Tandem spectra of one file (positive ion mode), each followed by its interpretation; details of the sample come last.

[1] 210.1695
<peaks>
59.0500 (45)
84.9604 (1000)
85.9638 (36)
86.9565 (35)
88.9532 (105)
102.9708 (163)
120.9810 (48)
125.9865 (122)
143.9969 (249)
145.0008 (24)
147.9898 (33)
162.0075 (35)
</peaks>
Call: Tentative composition C9H24NO4+. This spectrum alone may not be enough to confirm it. Much of the strong signal is not assigned to this ion. Retention 194 s.

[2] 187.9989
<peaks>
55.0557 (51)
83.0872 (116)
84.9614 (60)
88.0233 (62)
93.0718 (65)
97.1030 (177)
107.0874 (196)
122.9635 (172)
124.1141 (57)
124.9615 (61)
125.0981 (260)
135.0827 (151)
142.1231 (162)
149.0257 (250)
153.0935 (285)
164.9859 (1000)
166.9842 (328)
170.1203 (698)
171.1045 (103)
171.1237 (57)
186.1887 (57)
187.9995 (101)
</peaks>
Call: Likely inorganic or metal-containing ion. This scan alone may not settle the call. Confidence 0.78. Retention 194 s.

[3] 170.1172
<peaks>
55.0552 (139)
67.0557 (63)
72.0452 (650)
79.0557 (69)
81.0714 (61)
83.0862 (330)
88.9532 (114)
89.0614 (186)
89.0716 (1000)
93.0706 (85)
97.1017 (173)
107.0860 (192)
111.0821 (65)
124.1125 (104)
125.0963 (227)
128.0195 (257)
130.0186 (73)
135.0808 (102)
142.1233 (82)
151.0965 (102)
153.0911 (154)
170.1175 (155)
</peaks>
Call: The ion is C9H16NO2+. Confidence 0.99. Retention 193 s.
Peaks: m/z 55.0552 C4H7+ (C5H9NO2 lost); m/z 67.0557 C5H7+ (C4H9NO2 lost); m/z 72.0452 C3H6NO+ (C6H10O lost); m/z 79.0557 C6H7+ (C3H9NO2 lost); m/z 81.0714 C6H9+ (C3H7NO2 lost); m/z 83.0862 C6H11+ (C3H5NO2 lost); m/z 93.0706 C7H9+ (C2H7NO2 lost); m/z 97.1017 C7H13+ (C2H3NO2 lost); m/z 107.0860 C8H11+ (CH5NO2 lost); m/z 111.0821 C7H11O+ (C2H5NO lost); m/z 124.1125 C8H14N+ (CH2O2 lost); m/z 125.0963 C8H13O+ (CH3NO lost); m/z 135.0808 C9H11O+ (H2O + NH3 lost); m/z 142.1233 C8H16NO+ (CO lost); m/z 153.0911 C9H13O2+ (NH3 lost); m/z 170.1175 C9H16NO2+ (precursor)

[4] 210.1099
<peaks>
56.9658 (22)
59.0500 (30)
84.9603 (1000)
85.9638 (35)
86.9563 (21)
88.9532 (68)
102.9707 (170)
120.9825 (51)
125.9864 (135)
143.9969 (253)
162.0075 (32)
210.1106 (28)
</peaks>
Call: Tentative composition C9H17NNaO3+. This ion alone may not settle the call. Much of the strong signal is not assigned to this ion. Retention 193 s.

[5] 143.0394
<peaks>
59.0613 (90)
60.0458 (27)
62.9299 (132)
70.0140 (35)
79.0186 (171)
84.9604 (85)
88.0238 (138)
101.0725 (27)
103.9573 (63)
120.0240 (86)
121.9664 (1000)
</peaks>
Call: Formula: undetermined. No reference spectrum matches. Retention 193 s.

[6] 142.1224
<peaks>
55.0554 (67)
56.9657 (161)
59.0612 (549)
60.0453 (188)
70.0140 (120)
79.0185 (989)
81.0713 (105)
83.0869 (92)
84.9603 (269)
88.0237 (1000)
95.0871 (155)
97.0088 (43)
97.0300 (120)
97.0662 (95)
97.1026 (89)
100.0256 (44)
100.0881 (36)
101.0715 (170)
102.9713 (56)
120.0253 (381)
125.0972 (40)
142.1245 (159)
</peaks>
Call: Ion C8H16NO+, likely [M+H]+ of C8H15NO; structure open. Much of the strong signal is not assigned to this ion. Retention 194 s.

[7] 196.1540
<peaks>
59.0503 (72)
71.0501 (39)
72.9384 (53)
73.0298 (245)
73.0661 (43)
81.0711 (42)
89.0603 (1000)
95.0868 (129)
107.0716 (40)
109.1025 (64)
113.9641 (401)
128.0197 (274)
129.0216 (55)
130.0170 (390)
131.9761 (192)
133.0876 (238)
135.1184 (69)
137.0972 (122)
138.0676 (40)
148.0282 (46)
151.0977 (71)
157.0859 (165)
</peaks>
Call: Ion C8H22NO4+, likely [M+NH4]+ of C8H18O4; structure open. Likely class: Organooxygen compounds. Confidence 0.88. Retention 192 s.
Possible structures for C8H18O4 [M+NH4]+ (probability): 2-[2-(2-Ethoxyethoxy)ethoxy]ethanol, CCOCCOCCOCCO (0.30); 2-[2-(1-ethoxyethoxy)ethoxy]ethanol, CCOC(C)OCCOCCO (0.10); other (0.60)
Peaks: m/z 59.0503 C3H7O+ (C5H15NO3 lost); m/z 73.0298 C3H5O2+ (C5H17NO2 lost); m/z 73.0661 C4H9O+ (C4H13NO3 lost); m/z 81.0711 C6H9+ (C2H13NO4 lost); m/z 89.0603 C4H9O2+ (C4H13NO2 lost); m/z 95.0868 C7H11+ (CH11NO4 lost); m/z 107.0716 C4H11O3+ (C4H11NO lost); m/z 133.0876 C6H13O3+ (C2H9NO lost); m/z 151.0977 C6H15O4+ (C2H7N lost)

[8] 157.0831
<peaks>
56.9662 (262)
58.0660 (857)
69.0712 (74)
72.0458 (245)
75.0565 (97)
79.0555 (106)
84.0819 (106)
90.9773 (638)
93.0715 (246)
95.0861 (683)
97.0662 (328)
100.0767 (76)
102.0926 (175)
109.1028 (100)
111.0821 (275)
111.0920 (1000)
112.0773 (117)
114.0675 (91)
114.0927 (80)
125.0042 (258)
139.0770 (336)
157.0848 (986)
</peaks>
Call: Small ions: 111.0920 C6H11N2+. Formula: undetermined. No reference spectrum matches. Retention 195 s.

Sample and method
Source given for the study: Law enforcement seizures, Powder
Study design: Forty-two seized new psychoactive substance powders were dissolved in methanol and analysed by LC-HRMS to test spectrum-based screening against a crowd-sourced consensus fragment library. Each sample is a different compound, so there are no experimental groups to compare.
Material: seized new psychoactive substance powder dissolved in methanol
Extract: methanol
Project: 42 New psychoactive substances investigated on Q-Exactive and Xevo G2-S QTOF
Keywords: new psychoactive substances, NPS, data dependent acquisition, data independent acquisition
